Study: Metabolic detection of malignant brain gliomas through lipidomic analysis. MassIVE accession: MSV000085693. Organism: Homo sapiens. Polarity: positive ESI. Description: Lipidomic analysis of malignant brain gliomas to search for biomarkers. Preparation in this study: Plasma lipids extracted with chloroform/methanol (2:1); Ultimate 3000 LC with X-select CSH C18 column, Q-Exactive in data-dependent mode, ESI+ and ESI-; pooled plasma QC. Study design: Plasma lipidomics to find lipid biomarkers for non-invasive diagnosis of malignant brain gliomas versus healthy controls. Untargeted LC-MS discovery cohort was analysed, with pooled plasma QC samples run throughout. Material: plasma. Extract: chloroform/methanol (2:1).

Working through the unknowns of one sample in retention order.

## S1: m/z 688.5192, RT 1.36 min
89.060=100% "C4H9O2+";
133.086=47% "C6H13O3+";
503.307=40% "C22H47O12+";
688.520=23% "C34H74NO12+ precursor";
177.112=12% "C8H17O4+";
87.045=9% "C4H7O2+";
504.311=5%;
184.073=5%;
221.138=4%
Annotation: Ion C34H74NO12+, likely [M+NH4]+ of C34H70O12; structure open. Class: Organooxygen compounds. Estimated probability 0.88.
Candidates for C34H70O12 [M+NH4]+, with the chance of each: CCCCCCCCCCCCOCCOCCOCCOCCOCCOCCOCCOCCOCCOCCOCCO: 0.36; CCCCCCCCCCC(C)OCCOCCOCCOCCOCCOCCOCCOCCOCCOCCOCCO (in silico): 0.04; other: 0.60

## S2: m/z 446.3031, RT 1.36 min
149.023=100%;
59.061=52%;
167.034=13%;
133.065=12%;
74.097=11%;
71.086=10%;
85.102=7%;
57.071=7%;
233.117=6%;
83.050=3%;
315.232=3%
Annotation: Small ions: 85.102 C6H13+, 74.097 C4H12N+, 71.086 C5H11+, 59.061 C2H7N2+, 57.071 C4H9+. No confident formula. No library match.

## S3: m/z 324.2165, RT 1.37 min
149.023=100% "C8H5O3+";
81.071=13% "C6H9+";
307.263=12%;
205.086=10%;
95.086=9% "C7H11+";
109.102=8% "C8H13+";
69.071=7% "C5H9+";
67.055=6% "C5H7+";
121.102=6% "C9H13+";
79.055=6% "C6H7+";
57.071=5% "C4H9+";
83.086=4% "C6H11+";
150.027=4%;
93.070=4% "C7H9+";
123.117=4%
Annotation: Ion C18H30NO4+, likely [M+NH4]+ of C18H26O4; structure open. Class: Benzene and substituted derivatives. Estimated probability 0.89.

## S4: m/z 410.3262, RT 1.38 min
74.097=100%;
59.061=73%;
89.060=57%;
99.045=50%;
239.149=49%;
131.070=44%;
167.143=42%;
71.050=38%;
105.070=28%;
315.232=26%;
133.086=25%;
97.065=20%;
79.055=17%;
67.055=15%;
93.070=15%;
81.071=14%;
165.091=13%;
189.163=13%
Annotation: Small ions: 105.070 C8H9+, 93.070 C7H9+, 89.060 C4H9O2+, 81.071 C6H9+, 79.055 C6H7+, 74.097 C4H12N+, 71.050 C4H7O+, 67.055 C5H7+, 59.061 C2H7N2+. No confident formula. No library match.

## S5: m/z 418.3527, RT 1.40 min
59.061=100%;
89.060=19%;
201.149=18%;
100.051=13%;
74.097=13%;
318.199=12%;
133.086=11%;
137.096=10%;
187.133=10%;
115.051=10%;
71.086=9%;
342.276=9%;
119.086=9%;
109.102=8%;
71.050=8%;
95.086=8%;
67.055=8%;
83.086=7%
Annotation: Small ions: 119.086 C9H11+, 109.102 C8H13+, 95.086 C7H11+, 89.060 C4H9O2+, 83.086 C6H11+, 74.097 C4H12N+, 71.086 C5H11+, 71.050 C4H7O+, 67.055 C5H7+, 59.061 C2H7N2+. No confident formula. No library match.

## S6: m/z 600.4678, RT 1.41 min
89.060=100% "C4H9O2+";
415.254=51% "C18H39O10+";
133.086=50% "C6H13O3+";
600.468=22% "C30H66NO10+ precursor";
177.112=14% "C8H17O4+";
416.257=6%;
87.045=6% "C4H7O2+";
221.138=3%;
59.061=3%
Annotation: Likely Polidocanol, CCCCCCCCCCCCOCCOCCOCCOCCOCCOCCOCCOCCOCCO or a close isomer (C30H62O10, [M+NH4]+). Class: Organooxygen compounds. Estimated probability 0.72.
Candidates for C30H62O10 [M+NH4]+, with the chance of each: Polidocanol, CCCCCCCCCCCCOCCOCCOCCOCCOCCOCCOCCOCCOCCO: 0.72; other: 0.28

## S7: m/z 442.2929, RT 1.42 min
271.227=100% "C16H31O3+";
379.224=44% "C18H36O6P+";
127.016=23% "C2H8O4P+";
165.031=14% "C5H10O4P+";
71.086=13% "C5H11+";
272.230=12%;
57.071=9% "C4H9+";
59.061=9%;
95.086=8% "C7H11+";
85.102=7% "C6H13+";
380.228=6%;
109.102=5% "C8H13+";
81.071=5% "C6H9+";
197.190=3%;
313.273=3%;
97.102=3%
Annotation: Ion C20H45NO7P+, likely [M+NH4]+ of C20H41O7P; structure open. Class: Glycerophospholipids. Estimated probability 0.86.
Candidates for C20H41O7P [M+NH4]+, with the chance of each: CCCCCCCCCCCCC(=O)OCC(O)COP(=O)(OCC)OCC (in silico): 0.16; other: 0.84

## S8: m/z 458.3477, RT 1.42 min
315.180=100% "C16H27O6+";
59.061=93%;
89.060=85%;
441.321=85% "C25H45O6+";
121.065=77% "C8H9O+";
71.086=49% "C5H11+";
133.086=46%;
165.091=36% "C10H13O2+";
85.102=30% "C6H13+";
57.071=22% "C4H9+";
247.206=18% "C17H27O+";
442.324=16%;
291.232=13%;
209.116=11%;
93.070=10% "C7H9+";
147.080=9% "C10H11O+";
316.185=9%;
129.055=9% "C6H9O3+"
Annotation: [M+NH4]+ of C25H44O6; a weak lead is CCCCCCC(C)(C)c1ccc(OCCOCCOCCOCCOCCO)cc1 or something close to it. Class: Benzene and substituted derivatives. Estimated probability 0.52.
Candidates for C25H44O6 [M+NH4]+, with the chance of each: CCCCCCC(C)(C)c1ccc(OCCOCCOCCOCCOCCO)cc1: 0.40; CCCCCCCCCc1ccc(OCCOCCOCCOCCOCCO)cc1: 0.12; CCC(C)CCC(CC)c1ccc(OCCOCCOCCOCCOCCO)cc1: 0.03; other: 0.45

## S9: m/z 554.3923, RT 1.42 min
184.073=100%;
496.340=24% "C24H51NO7P+";
86.097=11% "C5H12N+";
125.000=6% "C2H6O4P+";
59.061=5% "C2H7N2+";
497.344=4%
Annotation: Ion C26H57N3O7P+, likely [M+NH4]+ of C26H53N2O7P; structure open. Estimated probability 0.71.

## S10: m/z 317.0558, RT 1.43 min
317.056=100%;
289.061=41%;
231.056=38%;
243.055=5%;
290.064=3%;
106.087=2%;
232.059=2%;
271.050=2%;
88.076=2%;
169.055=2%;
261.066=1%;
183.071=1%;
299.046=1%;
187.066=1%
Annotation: Neutral losses: CO to 289.061, C2H2O3 to 243.055, C3H2O3 to 231.056. Small ions: 106.087 C4H12NO2+. Candidate ion formulas, none certain: C13H14N2NaO4S+ 0.14; C10H13N4O6S+ 0.09. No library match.

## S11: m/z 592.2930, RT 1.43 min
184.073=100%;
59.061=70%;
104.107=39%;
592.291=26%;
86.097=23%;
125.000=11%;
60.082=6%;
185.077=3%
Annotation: Small ions: 104.107 C5H14NO+, 86.097 C5H12N+, 60.082 C3H10N+, 59.061 C2H7N2+. No confident formula. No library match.

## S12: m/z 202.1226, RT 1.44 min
202.123=100% "C13H16NO+ precursor";
174.091=39% "C11H12NO+";
175.095=3%;
102.092=1%;
173.083=1%
Annotation: [M+H]+ of C13H15NO; best candidate, uncertain: 6-ethoxy-2,4-dimethylquinoline, CCOc1ccc2nc(C)cc(C)c2c1. Estimated probability 0.66.
Candidates for C13H15NO [M+H]+, with the chance of each: 6-ethoxy-2,4-dimethylquinoline, CCOc1ccc2nc(C)cc(C)c2c1: 0.66; other: 0.34

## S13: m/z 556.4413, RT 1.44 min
89.060=100% "C4H9O2+";
371.227=59% "C16H35O9+";
133.086=53% "C6H13O3+";
184.073=19%;
177.112=15% "C8H17O4+";
556.442=15% "C28H62NO9+ precursor";
59.061=14%;
372.231=7%;
185.077=6%;
497.342=4%;
87.045=4%;
86.097=3%
Annotation: Likely Octaethylene glycol monododecyl ether, CCCCCCCCCCCCOCCOCCOCCOCCOCCOCCOCCOCCO or a close isomer (C28H58O9, [M+NH4]+). Class: Organooxygen compounds. Estimated probability 0.71.
Candidates for C28H58O9 [M+NH4]+, with the chance of each: Octaethylene glycol monododecyl ether, CCCCCCCCCCCCOCCOCCOCCOCCOCCOCCOCCOCCO: 0.71; other: 0.29

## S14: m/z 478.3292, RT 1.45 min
478.330=100% "C24H49NO6P+ precursor";
86.097=76% "C5H12N+";
163.016=26% "C5H8O4P+";
88.113=23% "C5H14N+";
125.000=19% "C2H6O4P+";
337.273=16% "C21H37O3+";
419.256=11% "C21H40O6P+";
71.074=9%;
184.074=8%;
81.071=7% "C6H9+";
95.086=6% "C7H11+";
59.061=5%;
71.086=5% "C5H11+";
181.026=5% "C5H10O5P+";
83.086=4% "C6H11+";
67.055=4% "C5H7+";
57.071=4% "C4H9+";
62.061=4% "C2H8NO+"
Annotation: Probably LPC 16:0, C24H50NO7P, as [M+H-H2O]+. Estimated probability 0.79.

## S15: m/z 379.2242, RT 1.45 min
127.016=100% "C2H8O4P+";
165.031=52% "C5H10O4P+";
379.224=44% "C18H36O6P+ precursor";
264.268=24%;
183.042=7% "C5H12O5P+";
57.071=5% "C4H9+";
95.086=5% "C7H11+";
71.086=5% "C5H11+";
81.071=5% "C6H9+";
82.066=5%;
59.061=4%;
67.055=4%;
102.128=3%;
109.102=3%
Annotation: Tentative composition C18H36O6P+. May be an in-source fragment. Estimated probability 0.65.

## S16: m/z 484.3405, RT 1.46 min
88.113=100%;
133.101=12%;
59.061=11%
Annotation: Small ions: 133.101 C10H13+, 88.113 C5H14N+, 59.061 C2H7N2+. No confident formula. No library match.

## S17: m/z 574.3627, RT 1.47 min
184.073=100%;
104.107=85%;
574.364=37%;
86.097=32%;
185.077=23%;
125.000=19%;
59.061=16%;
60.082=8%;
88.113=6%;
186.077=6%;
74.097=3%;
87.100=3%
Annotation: Small ions: 104.107 C5H14NO+, 88.113 C5H14N+, 86.097 C5H12N+, 60.082 C3H10N+, 59.061 C2H7N2+. No confident formula. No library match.

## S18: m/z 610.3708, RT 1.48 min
184.073=100%;
610.372=20% "C29H57NO10P+ precursor";
86.097=19% "C5H12N+";
125.000=10% "C2H6O4P+";
60.082=4%
Annotation: Tentatively the lipid PC 21:1;O2 (C29H56NO10P, [M+H]+). Estimated probability 0.97.

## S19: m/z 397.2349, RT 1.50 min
271.227=100% "C16H31O3+";
71.086=20% "C5H11+";
57.071=20% "C4H9+";
95.086=18% "C7H11+";
272.230=14%;
59.061=13%;
127.016=12% "C2H8O4P+";
379.225=11% "C18H36O6P+";
85.102=11% "C6H13+";
81.071=11% "C6H9+";
109.102=10% "C8H13+";
88.113=9%;
57.034=8% "C3H5O+";
67.055=8% "C5H7+";
69.071=5% "C5H9+";
97.102=5% "C7H13+";
165.031=5% "C5H10O4P+";
123.117=4% "C9H15+"
Annotation: Ion C18H38O7P+, likely [M+H]+ of C18H37O7P; structure open. Estimated probability 0.80.
Candidates for C18H37O7P [M+H]+, with the chance of each: CCCCCCCCCCCCC(=O)OCC(O)COP(=O)(OC)OC (in silico): 0.08; CCCCCCCCCCCCC(=O)OCC(O)COP(=O)(O)OCC (in silico): 0.05; other: 0.87

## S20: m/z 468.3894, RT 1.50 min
89.060=100%;
283.175=96% "C12H27O7+";
133.086=47%;
177.112=14%;
104.107=11%;
284.179=7%;
451.363=4%
Annotation: Ion C24H54NO7+, likely [M+NH4]+ of C24H50O7; structure open. Class: Organooxygen compounds. Estimated probability 0.83.
Candidates for C24H50O7 [M+NH4]+, with the chance of each: Hexaethylene glycol monododecyl ether, CCCCCCCCCCCCOCCOCCOCCOCCOCCOCCO: 0.38; CCCCCCCCCCC(C)OCCOCCOCCOCCOCCOCCO (in silico): 0.05; other: 0.57

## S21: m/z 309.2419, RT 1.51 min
277.216=100% "C18H29O2+";
71.086=93% "C5H11+";
99.081=82% "C6H11O+";
151.112=48% "C10H15O+";
179.143=47% "C12H19O+";
93.070=46% "C7H9+";
81.071=39% "C6H9+";
67.055=34% "C5H7+";
95.086=33% "C7H11+";
79.055=30% "C6H7+";
135.117=27% "C10H15+";
107.086=26% "C8H11+";
161.133=24% "C12H17+";
69.071=21% "C5H9+";
105.070=21% "C8H9+";
103.076=20% "C5H11O2+";
121.101=20% "C9H13+";
91.055=20% "C7H7+"
Annotation: Probably FA 18:3;O methyl ester, C19H32O3, as [M+H]+. Estimated probability 0.73.

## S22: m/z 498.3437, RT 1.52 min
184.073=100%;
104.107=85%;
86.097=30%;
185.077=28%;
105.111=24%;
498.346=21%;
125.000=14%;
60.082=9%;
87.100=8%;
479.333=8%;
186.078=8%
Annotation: Tentative composition C24H51NO7P+. What was isolated is the M+2 isotope of that ion. Estimated probability 0.75.

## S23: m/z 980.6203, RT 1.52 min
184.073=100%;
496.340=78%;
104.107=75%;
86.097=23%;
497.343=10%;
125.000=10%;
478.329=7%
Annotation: Small ions: 104.107 C5H14NO+, 86.097 C5H12N+. No confident formula. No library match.

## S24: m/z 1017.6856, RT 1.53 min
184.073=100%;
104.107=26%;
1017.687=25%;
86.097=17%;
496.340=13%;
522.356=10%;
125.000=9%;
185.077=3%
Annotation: Small ions: 104.107 C5H14NO+, 86.097 C5H12N+. No confident formula. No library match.

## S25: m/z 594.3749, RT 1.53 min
184.073=100%;
86.097=21% "C5H12N+";
594.375=18% "C29H57NO9P+ precursor";
104.107=15% "C5H14NO+";
125.000=10% "C2H6O4P+";
60.082=4% "C3H10N+";
185.077=4%
Annotation: Probably PC 21:1;O, C29H57NO9P, as [M]+. Estimated probability 0.85.
